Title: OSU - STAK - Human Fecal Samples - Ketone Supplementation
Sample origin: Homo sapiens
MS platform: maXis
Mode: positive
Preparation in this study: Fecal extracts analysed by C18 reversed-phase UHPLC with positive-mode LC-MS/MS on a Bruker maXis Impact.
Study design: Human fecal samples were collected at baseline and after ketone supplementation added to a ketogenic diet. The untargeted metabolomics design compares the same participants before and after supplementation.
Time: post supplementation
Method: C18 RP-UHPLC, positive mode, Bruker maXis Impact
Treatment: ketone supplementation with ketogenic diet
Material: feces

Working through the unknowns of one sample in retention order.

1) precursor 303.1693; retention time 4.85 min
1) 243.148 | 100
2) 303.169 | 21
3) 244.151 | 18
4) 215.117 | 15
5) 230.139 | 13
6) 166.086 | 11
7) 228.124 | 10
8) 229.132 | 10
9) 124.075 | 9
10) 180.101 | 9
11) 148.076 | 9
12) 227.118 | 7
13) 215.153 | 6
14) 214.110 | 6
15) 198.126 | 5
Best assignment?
Losses from the precursor: C2H4O2 to 243.148. Tentatively CCC1=C(C)C(=O)NC1=Cc1[nH]c(C)c(CCC(=O)O)c1C or a related isomer (C17H22N2O3, [M+H]+). Likely class: Tetrapyrroles and derivatives.
Possible structures for C17H22N2O3 [M+H]+ (probability): CCC1=C(C)C(=O)NC1=Cc1[nH]c(C)c(CCC(=O)O)c1C: 0.10; CCC1=C(CC)C(=Cc2[nH]cc(CCC(=O)O)c2C)NC1=O: 0.04; CCC1=C(C)C(=O)NC1=Cc1cc(C)c(CCCC(=O)O)[nH]1: 0.03; not listed: 0.83

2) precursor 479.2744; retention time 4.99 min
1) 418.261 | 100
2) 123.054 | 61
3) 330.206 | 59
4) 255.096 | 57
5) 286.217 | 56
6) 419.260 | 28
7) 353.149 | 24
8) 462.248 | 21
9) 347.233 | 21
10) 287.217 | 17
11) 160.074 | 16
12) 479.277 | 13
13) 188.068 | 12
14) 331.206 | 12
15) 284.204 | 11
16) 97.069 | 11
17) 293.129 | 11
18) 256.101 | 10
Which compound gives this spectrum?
Losses from the precursor: NH3 to 462.248, C5H8O4 to 347.233. Ion formula C25H39N2O7+; adduct and structure open.

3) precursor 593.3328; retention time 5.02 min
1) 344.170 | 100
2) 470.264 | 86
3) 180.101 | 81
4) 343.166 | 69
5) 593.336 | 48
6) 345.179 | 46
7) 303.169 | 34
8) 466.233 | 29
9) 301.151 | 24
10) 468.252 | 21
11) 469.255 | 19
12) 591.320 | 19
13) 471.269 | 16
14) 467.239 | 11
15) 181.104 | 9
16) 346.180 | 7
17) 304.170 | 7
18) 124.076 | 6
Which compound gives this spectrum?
C33H45N4O6+; most likely C33H44N4O6 as [M+H]+. No structure assigned. Likely class: Tetrapyrroles and derivatives.
Possible structures for C33H44N4O6 [M+H]+ (probability): CCC1=C(C)C(=O)NC1CC1=NC(=Cc2[nH]c(CC3NC(=O)C(CC)C3C)c(C)c2CCC(=O)O)C(CCC(=O)O)=C1C (in silico): 0.12; CCC=C(C)C(Cc1[nH]c(C=C2N=C(CC3NC(=O)C(C)=C3CC)C(C)=C2CCC(=O)O)c(CCC(=O)O)c1C)NC=O: 0.04; not listed: 0.84

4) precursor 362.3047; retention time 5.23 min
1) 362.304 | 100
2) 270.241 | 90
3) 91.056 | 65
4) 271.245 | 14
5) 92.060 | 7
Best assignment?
Ion formula C23H40NO2+; adduct and structure open. A better scan would help confirm this.

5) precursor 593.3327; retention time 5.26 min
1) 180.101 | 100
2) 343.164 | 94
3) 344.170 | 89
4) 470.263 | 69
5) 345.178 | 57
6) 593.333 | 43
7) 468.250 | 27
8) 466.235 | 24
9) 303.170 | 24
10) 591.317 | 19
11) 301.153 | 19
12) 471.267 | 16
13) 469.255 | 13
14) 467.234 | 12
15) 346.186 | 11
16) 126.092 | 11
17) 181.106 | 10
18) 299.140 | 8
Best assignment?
C33H45N4O6+; most likely C33H44N4O6 as [M+H]+. No structure assigned.
Possible structures for C33H44N4O6 [M+H]+ (probability): CCC1=C(C)C(=O)NC1CC1=NC(=Cc2[nH]c(CC3NC(=O)C(CC)C3C)c(C)c2CCC(=O)O)C(CCC(=O)O)=C1C (in silico): 0.12; CCC=C(C)C(Cc1[nH]c(C=C2N=C(CC3NC(=O)C(C)=C3CC)C(C)=C2CCC(=O)O)c(CCC(=O)O)c1C)NC=O: 0.04; not listed: 0.84

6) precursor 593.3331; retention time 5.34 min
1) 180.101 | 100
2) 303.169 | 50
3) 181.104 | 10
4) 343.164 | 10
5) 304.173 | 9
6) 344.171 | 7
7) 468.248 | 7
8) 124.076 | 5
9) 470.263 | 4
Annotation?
[M+H]+ of C33H44N4O6; best candidate, uncertain: Urobilinogen, CCC1=C(C)C(Cc2[nH]c(Cc3[nH]c(CC4NC(=O)C(C)=C4CC)c(C)c3CCC(=O)O)c(CCC(=O)O)c2C)NC1=O.
Possible structures for C33H44N4O6 [M+H]+ (probability): Urobilinogen, CCC1=C(C)C(Cc2[nH]c(Cc3[nH]c(CC4NC(=O)C(C)=C4CC)c(C)c3CCC(=O)O)c(CCC(=O)O)c2C)NC1=O: 0.65; CCC1=C(C)C(Cc2[nH]c(Cc3[nH]c(CC4NC(=O)C(CC)=C4C)c(C)c3CCC(=O)O)c(CCC(=O)O)c2C)NC1=O: 0.06; not listed: 0.29

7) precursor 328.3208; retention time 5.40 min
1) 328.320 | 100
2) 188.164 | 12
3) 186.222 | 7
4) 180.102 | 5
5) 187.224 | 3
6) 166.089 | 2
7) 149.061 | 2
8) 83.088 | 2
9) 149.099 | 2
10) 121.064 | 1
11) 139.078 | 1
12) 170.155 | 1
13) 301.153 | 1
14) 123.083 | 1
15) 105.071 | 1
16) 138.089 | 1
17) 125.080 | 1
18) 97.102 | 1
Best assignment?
Ion formula probably C20H42NO2+. A better scan would help confirm this.

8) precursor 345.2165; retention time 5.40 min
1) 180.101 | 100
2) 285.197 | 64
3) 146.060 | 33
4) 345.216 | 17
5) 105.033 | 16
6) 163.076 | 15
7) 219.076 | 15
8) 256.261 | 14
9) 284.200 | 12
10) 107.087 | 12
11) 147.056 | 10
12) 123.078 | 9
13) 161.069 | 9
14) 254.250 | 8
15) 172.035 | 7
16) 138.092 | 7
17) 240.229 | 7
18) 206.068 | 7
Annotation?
Losses from the precursor: C2H4O2 to 285.197. Ion formula probably C20H29N2O3+.

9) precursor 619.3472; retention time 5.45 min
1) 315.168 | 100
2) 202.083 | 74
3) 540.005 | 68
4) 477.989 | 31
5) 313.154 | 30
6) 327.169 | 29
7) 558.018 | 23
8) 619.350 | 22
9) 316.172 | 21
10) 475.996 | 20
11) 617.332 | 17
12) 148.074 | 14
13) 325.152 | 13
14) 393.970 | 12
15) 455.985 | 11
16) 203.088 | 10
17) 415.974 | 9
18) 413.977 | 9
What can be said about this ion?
Likely Stercobilinogen, CCC1C(=O)NC(Cc2[nH]c(Cc3[nH]c(CC4NC(=O)C(C)C4CC)c(C)c3CCC(=O)O)c(CCC(=O)O)c2C)C1C (C33H48N4O6, [M+Na]+).
Possible structures for C33H48N4O6 [M+Na]+ (probability): Stercobilinogen, CCC1C(=O)NC(Cc2[nH]c(Cc3[nH]c(CC4NC(=O)C(C)C4CC)c(C)c3CCC(=O)O)c(CCC(=O)O)c2C)C1C: 0.70; not listed: 0.30

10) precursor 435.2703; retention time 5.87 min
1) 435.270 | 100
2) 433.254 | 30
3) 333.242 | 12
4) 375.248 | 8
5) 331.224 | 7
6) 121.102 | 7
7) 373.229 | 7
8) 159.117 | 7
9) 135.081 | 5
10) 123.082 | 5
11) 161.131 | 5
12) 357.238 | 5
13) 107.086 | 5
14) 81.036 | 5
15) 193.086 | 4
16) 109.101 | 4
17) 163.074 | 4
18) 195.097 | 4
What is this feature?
Ion formula probably C23H40NaO6+.

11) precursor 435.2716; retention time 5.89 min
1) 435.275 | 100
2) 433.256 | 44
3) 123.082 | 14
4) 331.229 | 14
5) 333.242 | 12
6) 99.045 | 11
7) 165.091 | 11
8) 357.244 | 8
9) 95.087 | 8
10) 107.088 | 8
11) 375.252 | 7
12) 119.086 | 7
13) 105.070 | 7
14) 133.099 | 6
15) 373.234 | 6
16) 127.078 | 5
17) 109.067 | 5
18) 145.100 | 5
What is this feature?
Losses from the precursor: C2H4O2 to 375.252. Low-mass fragments fit 165.091 C10H13O2+, 145.100 C11H13+, 119.086 C9H11+, 105.070 C8H9+.

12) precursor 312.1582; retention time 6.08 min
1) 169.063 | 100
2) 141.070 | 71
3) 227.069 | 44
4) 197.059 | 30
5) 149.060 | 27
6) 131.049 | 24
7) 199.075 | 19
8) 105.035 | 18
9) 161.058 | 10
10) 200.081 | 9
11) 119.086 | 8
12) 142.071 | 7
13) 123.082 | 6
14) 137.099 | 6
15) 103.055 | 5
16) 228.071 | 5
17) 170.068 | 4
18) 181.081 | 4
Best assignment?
Ion formula C19H22NO3+; adduct and structure open.

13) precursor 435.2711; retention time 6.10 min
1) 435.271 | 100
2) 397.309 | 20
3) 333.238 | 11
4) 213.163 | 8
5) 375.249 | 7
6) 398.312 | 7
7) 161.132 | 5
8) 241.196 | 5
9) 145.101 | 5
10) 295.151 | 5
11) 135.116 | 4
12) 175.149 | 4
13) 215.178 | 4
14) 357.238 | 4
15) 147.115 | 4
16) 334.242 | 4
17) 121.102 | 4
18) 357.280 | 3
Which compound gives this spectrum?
Low-mass fragments fit 161.132 C12H17+, 145.101 C11H13+, 135.116 C10H15+, 121.102 C9H13+.

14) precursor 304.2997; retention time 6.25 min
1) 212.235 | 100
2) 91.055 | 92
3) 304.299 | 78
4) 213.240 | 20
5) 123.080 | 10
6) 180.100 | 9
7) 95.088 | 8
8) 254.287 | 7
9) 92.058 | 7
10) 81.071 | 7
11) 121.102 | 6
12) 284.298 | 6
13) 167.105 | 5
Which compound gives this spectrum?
Ion formula C21H38N+; adduct and structure open. A better scan would help confirm this.

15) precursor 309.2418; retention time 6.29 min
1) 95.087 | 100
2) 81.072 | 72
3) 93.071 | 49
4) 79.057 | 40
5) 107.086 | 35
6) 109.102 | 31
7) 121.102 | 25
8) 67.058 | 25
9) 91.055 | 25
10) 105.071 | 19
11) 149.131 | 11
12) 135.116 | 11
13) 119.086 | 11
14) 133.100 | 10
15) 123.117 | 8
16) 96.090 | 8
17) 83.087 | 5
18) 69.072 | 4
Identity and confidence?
Ion formula probably C19H33O3+. This ion alone may not settle the call.

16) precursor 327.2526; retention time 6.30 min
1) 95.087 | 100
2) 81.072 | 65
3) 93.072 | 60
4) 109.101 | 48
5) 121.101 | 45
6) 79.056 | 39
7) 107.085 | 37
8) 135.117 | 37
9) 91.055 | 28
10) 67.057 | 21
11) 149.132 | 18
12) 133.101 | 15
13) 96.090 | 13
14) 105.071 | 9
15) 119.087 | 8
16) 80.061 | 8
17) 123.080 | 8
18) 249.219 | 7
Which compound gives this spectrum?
Ion formula C19H35O4+; adduct and structure open. This ion alone may not settle the call.

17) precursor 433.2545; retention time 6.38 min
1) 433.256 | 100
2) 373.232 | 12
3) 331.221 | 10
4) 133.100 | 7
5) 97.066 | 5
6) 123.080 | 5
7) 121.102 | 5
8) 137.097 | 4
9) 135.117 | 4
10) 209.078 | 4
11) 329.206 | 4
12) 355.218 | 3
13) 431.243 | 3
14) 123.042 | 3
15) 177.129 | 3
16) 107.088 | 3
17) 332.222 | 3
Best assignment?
Ion formula probably C23H38NaO6+.

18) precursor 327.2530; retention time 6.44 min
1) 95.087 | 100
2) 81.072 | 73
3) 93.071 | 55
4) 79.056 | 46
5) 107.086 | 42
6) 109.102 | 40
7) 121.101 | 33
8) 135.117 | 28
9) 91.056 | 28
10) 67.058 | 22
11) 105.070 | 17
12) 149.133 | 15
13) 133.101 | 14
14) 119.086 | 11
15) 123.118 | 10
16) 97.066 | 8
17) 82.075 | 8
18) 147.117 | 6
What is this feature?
Ion formula probably C19H35O4+. This ion alone may not settle the call.

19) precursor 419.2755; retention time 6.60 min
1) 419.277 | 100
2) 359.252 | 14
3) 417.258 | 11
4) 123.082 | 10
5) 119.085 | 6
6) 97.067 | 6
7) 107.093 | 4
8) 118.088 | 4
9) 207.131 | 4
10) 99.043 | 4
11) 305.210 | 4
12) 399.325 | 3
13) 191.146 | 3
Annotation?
Ion formula probably C23H40NaO5+. A better scan would help confirm this.

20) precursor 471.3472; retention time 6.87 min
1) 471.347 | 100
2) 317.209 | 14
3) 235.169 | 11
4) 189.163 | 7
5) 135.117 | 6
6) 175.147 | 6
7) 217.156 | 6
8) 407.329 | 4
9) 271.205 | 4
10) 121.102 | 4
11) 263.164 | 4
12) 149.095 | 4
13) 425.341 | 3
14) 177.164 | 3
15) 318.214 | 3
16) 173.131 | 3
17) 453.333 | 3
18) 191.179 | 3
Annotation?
Losses from the precursor: CH2O2 to 425.341. Likely enoxolone, CC1(C(=O)O)CCC2(C)CCC3(C)C(=CC(=O)C4C5(C)CCC(O)C(C)(C)C5CCC43C)C2C1 (C30H46O4, [M+H]+).
Possible structures for C30H46O4 [M+H]+ (probability): enoxolone, CC1(C(=O)O)CCC2(C)CCC3(C)C(=CC(=O)C4C5(C)CCC(O)C(C)(C)C5CCC43C)C2C1: 0.86; not listed: 0.14

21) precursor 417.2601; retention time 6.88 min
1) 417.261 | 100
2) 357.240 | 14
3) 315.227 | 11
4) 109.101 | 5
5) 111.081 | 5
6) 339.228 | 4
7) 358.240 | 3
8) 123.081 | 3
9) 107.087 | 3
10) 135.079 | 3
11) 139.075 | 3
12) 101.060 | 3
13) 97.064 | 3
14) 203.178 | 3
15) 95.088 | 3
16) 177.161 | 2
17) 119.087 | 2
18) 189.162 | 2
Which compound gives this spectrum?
Losses from the precursor: C2H4O2 to 357.240. Ion formula probably C23H38NaO5+.

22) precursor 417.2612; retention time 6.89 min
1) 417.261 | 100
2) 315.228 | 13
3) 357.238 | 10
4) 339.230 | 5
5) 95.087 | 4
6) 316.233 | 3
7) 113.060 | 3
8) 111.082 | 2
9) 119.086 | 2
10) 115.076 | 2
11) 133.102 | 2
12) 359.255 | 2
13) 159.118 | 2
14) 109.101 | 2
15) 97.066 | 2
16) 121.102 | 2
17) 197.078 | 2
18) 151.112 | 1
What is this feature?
Ion formula probably C23H38NaO5+. A better scan would help confirm this.

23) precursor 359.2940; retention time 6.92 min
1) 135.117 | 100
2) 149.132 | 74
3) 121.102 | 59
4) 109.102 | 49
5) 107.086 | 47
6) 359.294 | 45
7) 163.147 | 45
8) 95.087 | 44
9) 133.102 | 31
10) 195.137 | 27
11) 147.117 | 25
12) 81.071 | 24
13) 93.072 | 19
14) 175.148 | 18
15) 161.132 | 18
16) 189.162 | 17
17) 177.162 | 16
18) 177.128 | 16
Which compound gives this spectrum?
[M+H-H2O]+ of C24H40O3; best candidate, uncertain: Lithocholic acid, CC(CCC(=O)O)C1CCC2C3CCC4CC(O)CCC4(C)C3CCC12C.
Possible structures for C24H40O3 [M+H-H2O]+ (probability): Lithocholic acid, CC(CCC(=O)O)C1CCC2C3CCC4CC(O)CCC4(C)C3CCC12C: 0.60; CC(CCC(=O)O)C1CCC2C3CCC4CCCC(O)C4(C)C3CCC12C: 0.04; 7alpha-Hydroxy-5beta-cholan-24-oic Acid, CC(CCC(=O)O)C1CCC2C3C(O)CC4CCCCC4(C)C3CCC12C: 0.03; not listed: 0.33

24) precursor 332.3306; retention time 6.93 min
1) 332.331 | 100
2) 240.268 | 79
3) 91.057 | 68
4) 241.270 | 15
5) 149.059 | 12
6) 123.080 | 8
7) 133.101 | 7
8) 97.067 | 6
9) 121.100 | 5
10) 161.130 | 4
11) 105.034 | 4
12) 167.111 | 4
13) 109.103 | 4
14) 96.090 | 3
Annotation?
Ion formula C23H42N+; adduct and structure open.

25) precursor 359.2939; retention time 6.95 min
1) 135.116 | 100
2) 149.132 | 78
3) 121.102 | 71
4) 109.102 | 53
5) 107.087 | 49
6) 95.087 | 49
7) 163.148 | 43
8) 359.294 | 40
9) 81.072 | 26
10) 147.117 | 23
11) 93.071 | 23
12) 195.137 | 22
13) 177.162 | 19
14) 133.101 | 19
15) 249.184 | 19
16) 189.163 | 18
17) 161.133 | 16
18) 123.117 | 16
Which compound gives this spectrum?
[M+H-H2O]+ of C24H40O3; best candidate, uncertain: Lithocholic acid, CC(CCC(=O)O)C1CCC2C3CCC4CC(O)CCC4(C)C3CCC12C.
Possible structures for C24H40O3 [M+H-H2O]+ (probability): Lithocholic acid, CC(CCC(=O)O)C1CCC2C3CCC4CC(O)CCC4(C)C3CCC12C: 0.60; CC(CCC(=O)O)C1CCC2C3CCC4CCCC(O)C4(C)C3CCC12C: 0.04; 7alpha-Hydroxy-5beta-cholan-24-oic Acid, CC(CCC(=O)O)C1CCC2C3C(O)CC4CCCCC4(C)C3CCC12C: 0.03; not listed: 0.33
